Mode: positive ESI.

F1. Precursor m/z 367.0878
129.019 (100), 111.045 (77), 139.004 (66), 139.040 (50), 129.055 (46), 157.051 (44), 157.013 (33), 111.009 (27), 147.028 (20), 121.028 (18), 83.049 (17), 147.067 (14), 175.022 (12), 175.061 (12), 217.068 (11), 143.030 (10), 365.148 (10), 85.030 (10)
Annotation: Ion formula probably C13H19O12+. Elutes at 0.4 min.
Fragment ions: 175.061 = C7H11O5+; 157.013 = C6H5O5+; 139.040 = C7H7O3+; 129.055 = C6H9O3+; 129.019 = C5H5O4+; 121.028 = C7H5O2+; 111.045 = C6H7O2+; 111.009 = C5H3O3+; 83.049 = C5H7O+

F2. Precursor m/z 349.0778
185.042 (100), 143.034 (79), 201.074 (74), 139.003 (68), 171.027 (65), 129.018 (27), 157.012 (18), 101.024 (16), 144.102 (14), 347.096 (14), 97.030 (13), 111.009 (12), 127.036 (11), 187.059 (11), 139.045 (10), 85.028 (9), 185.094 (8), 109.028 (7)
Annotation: Ion formula probably C13H17O11+. This ion alone may not settle the call. Elutes at 0.4 min.

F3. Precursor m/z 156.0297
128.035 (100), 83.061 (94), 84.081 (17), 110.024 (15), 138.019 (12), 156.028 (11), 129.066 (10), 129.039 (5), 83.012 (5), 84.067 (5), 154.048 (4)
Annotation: Ion C6H6NO4+, likely [M+H]+ of C6H5NO4; structure open. Elutes at 0.4 min.
Chance of each structure for C6H5NO4 [M+H]+: Citrazinic acid, O=C(O)c1cc(O)[nH]c(=O)c1 (0.17); 3-hydroxy-4-oxo-1H-pyridine-2-carboxylic acid, O=C(O)c1nccc(O)c1O (0.14); something else (0.69)
Fragment ions: 156.028 = precursor; 138.019 = C6H4NO3+ (H2O lost); 128.035 = C5H6NO3+ (CO lost); 110.024 = C5H4NO2+ (CH2O2 lost); 83.012 = C4H3O2+ (C2H3NO2 lost)

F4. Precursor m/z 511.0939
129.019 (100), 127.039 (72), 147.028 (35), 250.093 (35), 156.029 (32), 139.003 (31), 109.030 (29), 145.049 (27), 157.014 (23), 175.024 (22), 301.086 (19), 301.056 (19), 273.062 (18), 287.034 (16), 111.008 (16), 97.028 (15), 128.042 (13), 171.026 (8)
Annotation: Small ions: 129.019 C5H5O4+, 111.008 C5H3O3+. Elutes at 0.4 min.

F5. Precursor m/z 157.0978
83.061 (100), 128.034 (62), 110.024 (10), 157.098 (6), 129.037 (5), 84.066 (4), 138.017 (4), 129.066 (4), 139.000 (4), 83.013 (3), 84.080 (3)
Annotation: Ion C7H13N2O2+, likely [M+H]+ of C7H12N2O2; structure open. Elutes at 0.4 min.
Fragment ions: 157.098 = precursor; 83.061 = C4H7N2+ (C3H6O2 lost)

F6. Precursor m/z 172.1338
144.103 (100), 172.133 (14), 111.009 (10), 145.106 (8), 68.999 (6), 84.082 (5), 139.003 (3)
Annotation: Neutral losses: C2H4 to 144.103. Formula candidates: C9H18NO2+ (49% of fragment height). Top candidate: [M+H]+ of C9H17NO2. Under C9H18NO2+: main product ions: 144.103 C7H14NO2+, 84.082 C5H10N+. Elutes at 0.5 min.

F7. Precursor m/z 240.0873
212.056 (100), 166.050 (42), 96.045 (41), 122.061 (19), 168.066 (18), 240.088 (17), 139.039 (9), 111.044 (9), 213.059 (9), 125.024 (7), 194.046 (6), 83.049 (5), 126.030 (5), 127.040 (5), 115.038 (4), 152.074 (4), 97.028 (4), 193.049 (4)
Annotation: Ion C11H14NO5+, likely [M+H]+ of C11H13NO5; structure open. Elutes at 0.5 min.
Fragment ions: 240.088 = precursor; 212.056 = C9H10NO5+ (C2H4 lost); 168.066 = C8H10NO3+ (C3H4O2 lost); 166.050 = C8H8NO3+ (C3H6O2 lost); 139.039 = C7H7O3+; 127.040 = C6H7O3+; 125.024 = C6H5O3+; 122.061 = C7H8NO+; 111.044 = C6H7O2+; 96.045 = C5H6NO+; 83.049 = C5H7O+

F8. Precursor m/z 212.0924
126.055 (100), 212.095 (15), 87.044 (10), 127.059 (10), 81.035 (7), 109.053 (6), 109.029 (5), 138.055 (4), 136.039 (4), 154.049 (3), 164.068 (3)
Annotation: Ion C10H14NO4+, likely [M+H]+ of C10H13NO4; structure open. Elutes at 0.5 min.
Fragment ions: 212.095 = precursor; 126.055 = C6H8NO2+ (C4H6O2 lost); 109.029 = C6H5O2+; 87.044 = C4H7O2+

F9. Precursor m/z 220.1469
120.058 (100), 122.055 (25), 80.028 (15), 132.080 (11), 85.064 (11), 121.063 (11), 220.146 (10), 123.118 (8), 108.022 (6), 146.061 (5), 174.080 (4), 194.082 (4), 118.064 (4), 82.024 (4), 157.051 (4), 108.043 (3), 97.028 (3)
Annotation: Ion formula probably C11H23ClNO+. This spectrum alone may not be enough to confirm it. Elutes at 0.6 min.
Chance of each structure for C11H22ClNO [M+H]+: CC1(C)CC(O)CC(C)(C)N1CCCl (in silico) (0.11); something else (0.89)
Fragment ions: 220.146 = precursor; 120.058 = C5H11ClN+; 108.022 = C3H7ClNO+

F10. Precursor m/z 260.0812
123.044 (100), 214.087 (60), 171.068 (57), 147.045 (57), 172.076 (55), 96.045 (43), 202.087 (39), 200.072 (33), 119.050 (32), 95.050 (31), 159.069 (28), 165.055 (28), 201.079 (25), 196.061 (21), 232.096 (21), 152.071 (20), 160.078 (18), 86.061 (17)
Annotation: Small ions: 96.045 C5H6NO+, 95.050 C6H7O+, 86.061 C4H8NO+. Elutes at 0.6 min.

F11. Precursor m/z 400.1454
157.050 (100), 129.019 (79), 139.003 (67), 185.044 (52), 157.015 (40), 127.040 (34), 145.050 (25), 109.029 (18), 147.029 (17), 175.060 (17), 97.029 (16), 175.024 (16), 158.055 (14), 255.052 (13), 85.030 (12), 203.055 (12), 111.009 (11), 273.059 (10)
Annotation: Small ions: 127.040 C6H7O3+, 109.029 C6H5O2+, 97.029 C5H5O2+. Elutes at 0.7 min.

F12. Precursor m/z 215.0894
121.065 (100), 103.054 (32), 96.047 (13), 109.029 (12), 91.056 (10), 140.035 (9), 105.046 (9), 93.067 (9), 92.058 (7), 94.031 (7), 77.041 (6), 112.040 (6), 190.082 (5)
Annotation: Small ions: 140.035 C6H6NO3+, 103.054 C8H7+. Formula candidates: C8H16NaO5+ (47% of fragment height). Elutes at 0.8 min.

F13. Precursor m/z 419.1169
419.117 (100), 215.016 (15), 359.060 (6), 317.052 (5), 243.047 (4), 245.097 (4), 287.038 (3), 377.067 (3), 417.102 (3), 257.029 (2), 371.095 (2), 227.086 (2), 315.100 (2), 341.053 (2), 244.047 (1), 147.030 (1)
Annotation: Ion formula probably C15H24NaO12+. Elutes at 1.1 min.
Fragment ions: 419.117 = precursor; 371.095 = C14H20NaO10+ (CH4O2 lost); 359.060 = C12H16NaO11+ (C3H8O lost); 317.052 = C12H13O10+; 287.038 = C9H12NaO9+; 257.029 = C8H10NaO8+; 215.016 = C6H8NaO7+; 147.030 = C5H7O5+

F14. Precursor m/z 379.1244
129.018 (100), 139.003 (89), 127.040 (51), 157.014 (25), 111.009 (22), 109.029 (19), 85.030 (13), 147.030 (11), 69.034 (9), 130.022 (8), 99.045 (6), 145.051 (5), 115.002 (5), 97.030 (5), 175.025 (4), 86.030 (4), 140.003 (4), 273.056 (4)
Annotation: Ion formula probably C15H23O11+. Elutes at 1.4 min.
Fragment ions: 157.014 = C6H5O5+; 147.030 = C5H7O5+; 145.051 = C6H9O4+; 129.018 = C5H5O4+; 127.040 = C6H7O3+; 115.002 = C4H3O4+; 111.009 = C5H3O3+; 109.029 = C6H5O2+; 99.045 = C5H7O2+; 69.034 = C4H5O+

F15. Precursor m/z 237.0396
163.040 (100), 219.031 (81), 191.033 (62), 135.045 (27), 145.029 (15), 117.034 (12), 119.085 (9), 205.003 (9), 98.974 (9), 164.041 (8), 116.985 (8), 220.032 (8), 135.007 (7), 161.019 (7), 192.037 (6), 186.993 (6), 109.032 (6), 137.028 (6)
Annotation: Ion formula probably C11H9O6+. This spectrum alone may not be enough to confirm it. Elutes at 1.4 min.
Fragment ions: 163.040 = C9H7O3+ (C2H2O3 lost); 145.029 = C9H5O2+ (C2H4O4 lost); 135.045 = C8H7O2+; 117.034 = C8H5O+

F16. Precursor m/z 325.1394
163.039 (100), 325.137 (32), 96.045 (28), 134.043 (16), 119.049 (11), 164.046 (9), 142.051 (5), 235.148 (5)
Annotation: Small ions: 142.051 C6H8NO3+, 96.045 C5H6NO+. Elutes at 1.5 min.

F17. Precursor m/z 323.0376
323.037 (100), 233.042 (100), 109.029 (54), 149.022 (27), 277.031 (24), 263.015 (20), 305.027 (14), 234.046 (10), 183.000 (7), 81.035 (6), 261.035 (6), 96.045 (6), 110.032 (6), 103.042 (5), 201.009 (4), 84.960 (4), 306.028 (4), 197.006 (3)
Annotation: Neutral losses: H2O to 305.027. Small ions: 109.029 C6H5O2+, 96.045 C5H6NO+. Elutes at 1.8 min.

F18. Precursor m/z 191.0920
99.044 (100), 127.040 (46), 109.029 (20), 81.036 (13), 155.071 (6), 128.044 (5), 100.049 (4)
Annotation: Ion C8H15O5+, likely [M+H]+ of C8H14O5; structure open. Elutes at 2.0 min.
Fragment ions: 155.071 = C8H11O3+ (2 H2O lost); 127.040 = C6H7O3+ (C2H8O2 lost); 109.029 = C6H5O2+ (C2H10O3 lost); 99.044 = C5H7O2+ (C3H8O3 lost)

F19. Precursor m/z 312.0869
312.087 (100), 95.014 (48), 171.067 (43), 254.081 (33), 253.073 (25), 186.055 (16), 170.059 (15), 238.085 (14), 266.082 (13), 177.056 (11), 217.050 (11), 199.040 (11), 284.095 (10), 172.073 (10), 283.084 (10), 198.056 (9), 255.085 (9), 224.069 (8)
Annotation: Neutral losses: CH2O2 to 266.082, C2H8NO4P to 171.067. Small ions: 95.014 C5H3O2+. Elutes at 2.6 min.

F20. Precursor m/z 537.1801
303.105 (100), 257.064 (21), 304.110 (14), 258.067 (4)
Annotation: No annotation. Elutes at 2.6 min.

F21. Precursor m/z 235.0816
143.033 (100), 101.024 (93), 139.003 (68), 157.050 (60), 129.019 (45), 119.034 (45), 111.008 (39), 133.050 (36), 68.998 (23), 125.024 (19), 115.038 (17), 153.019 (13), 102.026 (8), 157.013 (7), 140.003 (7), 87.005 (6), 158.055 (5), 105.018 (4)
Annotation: Ion C9H15O7+, likely [M+H]+ of C9H14O7; structure open. Elutes at 2.7 min.
Chance of each structure for C9H14O7 [M+H]+: Trimethyl citrate, COC(=O)CC(O)(CC(=O)OC)C(=O)OC (0.08); 3-ethoxycarbonyl-3-hydroxy-5-methoxy-5-oxopentanoic acid, CCOC(=O)C(O)(CC(=O)O)CC(=O)OC (0.06); something else (0.86)
Fragment ions: 157.050 = C7H9O4+ (C2H6O3 lost); 157.013 = C6H5O5+ (C3H10O2 lost); 153.019 = C7H5O4+ (C2H10O3 lost); 133.050 = C5H9O4+; 129.019 = C5H5O4+; 125.024 = C6H5O3+; 119.034 = C4H7O4+; 115.038 = C5H7O3+; 111.008 = C5H3O3+; 105.018 = C3H5O4+; 101.024 = C4H5O3+; 68.998 = C3HO2+

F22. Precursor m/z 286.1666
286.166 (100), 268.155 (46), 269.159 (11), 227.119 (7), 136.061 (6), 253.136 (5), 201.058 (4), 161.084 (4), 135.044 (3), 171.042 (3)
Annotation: Neutral losses: H2O to 268.155. Formula candidates: C14H24NO5+ (45% of fragment height). Top candidate: [M+H]+ of C14H23NO5. Under C14H24NO5+: assigned ions: 268.155 C14H22NO4+, 136.061 C4H10NO4+, 135.044 C8H7O2+. Elutes at 2.8 min.

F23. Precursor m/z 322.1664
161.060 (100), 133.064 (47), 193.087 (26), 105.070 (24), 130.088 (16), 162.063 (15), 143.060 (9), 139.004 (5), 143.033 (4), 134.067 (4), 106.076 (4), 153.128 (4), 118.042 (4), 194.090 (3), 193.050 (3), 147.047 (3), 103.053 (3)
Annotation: Small ions: 143.060 C9H7N2+, 105.070 C8H9+. Elutes at 2.9 min.

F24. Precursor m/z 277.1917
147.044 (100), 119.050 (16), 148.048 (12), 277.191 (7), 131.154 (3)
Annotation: Ion C16H25N2O2+, likely [M+H]+ of C16H24N2O2; structure open. Class: Cinnamic acids and derivatives. Elutes at 2.9 min.
Chance of each structure for C16H24N2O2 [M+H]+: NCCCCCCCNC(=O)C=Cc1ccc(O)cc1 (in silico) (0.05); CN(C)CCCCCNC(=O)C=Cc1ccc(O)cc1 (in silico) (0.05); CCN(CC)CCCNC(=O)C=Cc1ccc(O)cc1 (0.05); something else (0.85)
Fragment ions: 277.191 = precursor; 147.044 = C9H7O2+; 119.050 = C8H7O+

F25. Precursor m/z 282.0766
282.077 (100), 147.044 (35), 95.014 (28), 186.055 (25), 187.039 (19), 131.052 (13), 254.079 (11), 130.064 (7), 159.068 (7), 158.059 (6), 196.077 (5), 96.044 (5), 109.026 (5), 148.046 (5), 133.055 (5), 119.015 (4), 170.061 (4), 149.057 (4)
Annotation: The ion is C16H12NO4+. Elutes at 3.0 min.
Chance of each structure: Avenanthramide A, O=C(C=Cc1ccc(O)cc1)Nc1ccc(O)cc1C(=O)O as [M+H-H2O]+ (0.30); N-[3-(5-formylfuran-2-yl)phenyl]furan-2-carboxamide, O=Cc1ccc(-c2cccc(NC(=O)c3ccco3)c2)o1 as [M+H]+ (0.04); something else (0.66)
Fragment ions: 282.077 = precursor; 196.077 = C13H10NO+ (C3H2O3 lost); 187.039 = C11H7O3+ (C5H5NO lost); 186.055 = C11H8NO2+ (C5H4O2 lost); 170.061 = C11H8NO+; 159.068 = C10H9NO+•; 147.044 = C9H7O2+; 96.044 = C5H6NO+; 95.014 = C5H3O2+

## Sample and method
Source given for the study: food metagenome
MS platform: maXis
Method: dilution 1x
Material: dried lemon
Dataset: GFOP - subsets - Qemistree
